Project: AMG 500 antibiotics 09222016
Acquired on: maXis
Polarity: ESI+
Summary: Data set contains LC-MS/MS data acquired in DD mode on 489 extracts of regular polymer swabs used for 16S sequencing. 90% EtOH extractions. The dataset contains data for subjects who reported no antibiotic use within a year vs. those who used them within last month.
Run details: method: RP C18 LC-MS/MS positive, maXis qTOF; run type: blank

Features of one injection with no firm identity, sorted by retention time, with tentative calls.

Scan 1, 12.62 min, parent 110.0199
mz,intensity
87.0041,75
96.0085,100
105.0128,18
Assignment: Likely magnesium adduct ion: MgC2H4N3O+. A better scan would help confirm this.

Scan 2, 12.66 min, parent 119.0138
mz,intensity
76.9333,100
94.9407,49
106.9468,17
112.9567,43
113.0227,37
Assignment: Likely inorganic or metal-containing ion.

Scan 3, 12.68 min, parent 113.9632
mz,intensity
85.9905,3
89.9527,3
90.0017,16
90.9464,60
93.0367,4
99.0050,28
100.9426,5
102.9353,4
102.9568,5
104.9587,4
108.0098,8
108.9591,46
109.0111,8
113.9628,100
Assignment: Likely inorganic or metal-containing ion.

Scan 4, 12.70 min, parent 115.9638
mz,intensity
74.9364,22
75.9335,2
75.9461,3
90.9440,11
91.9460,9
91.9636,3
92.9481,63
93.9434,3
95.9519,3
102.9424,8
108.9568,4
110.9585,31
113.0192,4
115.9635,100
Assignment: Likely inorganic or metal-containing ion.

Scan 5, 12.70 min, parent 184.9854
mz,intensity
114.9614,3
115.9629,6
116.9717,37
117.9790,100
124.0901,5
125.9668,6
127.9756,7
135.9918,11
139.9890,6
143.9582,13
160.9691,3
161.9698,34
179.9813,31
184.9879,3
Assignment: Likely inorganic or metal-containing ion.

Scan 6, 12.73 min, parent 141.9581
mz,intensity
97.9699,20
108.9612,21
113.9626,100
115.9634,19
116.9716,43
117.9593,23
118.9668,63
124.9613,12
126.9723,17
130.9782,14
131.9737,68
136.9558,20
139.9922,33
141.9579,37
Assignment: Likely inorganic or metal-containing ion.

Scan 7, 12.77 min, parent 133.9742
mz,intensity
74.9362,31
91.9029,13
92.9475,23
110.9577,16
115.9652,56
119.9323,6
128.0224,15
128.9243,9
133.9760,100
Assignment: Likely inorganic or metal-containing ion.

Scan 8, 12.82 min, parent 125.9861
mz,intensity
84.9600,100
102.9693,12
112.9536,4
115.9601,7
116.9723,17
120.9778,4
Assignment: Likely calcium adduct ion: CaC3H4NO2+.

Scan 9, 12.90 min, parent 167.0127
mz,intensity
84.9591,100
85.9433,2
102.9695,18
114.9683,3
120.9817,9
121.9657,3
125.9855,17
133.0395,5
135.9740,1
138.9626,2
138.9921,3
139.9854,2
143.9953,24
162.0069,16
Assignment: Likely inorganic or metal-containing ion.

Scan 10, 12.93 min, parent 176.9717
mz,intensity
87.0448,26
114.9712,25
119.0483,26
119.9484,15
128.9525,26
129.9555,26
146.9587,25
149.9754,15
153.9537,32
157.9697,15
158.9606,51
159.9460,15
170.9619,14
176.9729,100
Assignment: Mass differences fit NH3 to 159.9460, H2O to 158.9606.

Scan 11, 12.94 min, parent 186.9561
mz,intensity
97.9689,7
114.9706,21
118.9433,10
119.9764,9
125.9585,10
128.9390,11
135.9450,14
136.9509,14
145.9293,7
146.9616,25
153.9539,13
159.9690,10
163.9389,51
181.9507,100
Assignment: Likely inorganic or metal-containing ion.

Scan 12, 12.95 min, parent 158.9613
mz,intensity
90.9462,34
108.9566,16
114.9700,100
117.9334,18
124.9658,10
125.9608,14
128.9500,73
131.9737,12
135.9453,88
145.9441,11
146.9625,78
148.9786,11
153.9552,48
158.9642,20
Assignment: Likely inorganic or metal-containing ion.

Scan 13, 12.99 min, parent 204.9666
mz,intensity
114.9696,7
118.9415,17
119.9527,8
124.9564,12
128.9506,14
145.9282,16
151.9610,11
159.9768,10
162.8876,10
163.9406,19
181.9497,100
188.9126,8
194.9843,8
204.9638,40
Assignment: Likely inorganic or metal-containing ion. A better scan would help confirm this.

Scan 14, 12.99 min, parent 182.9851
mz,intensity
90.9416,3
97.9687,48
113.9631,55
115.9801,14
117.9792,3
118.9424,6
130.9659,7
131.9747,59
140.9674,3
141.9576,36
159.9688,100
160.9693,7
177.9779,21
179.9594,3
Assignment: Likely inorganic or metal-containing ion.

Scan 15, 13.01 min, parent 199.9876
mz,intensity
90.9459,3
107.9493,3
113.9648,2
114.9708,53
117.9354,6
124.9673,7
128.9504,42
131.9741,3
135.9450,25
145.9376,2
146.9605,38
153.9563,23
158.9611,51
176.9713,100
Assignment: Likely inorganic or metal-containing ion.
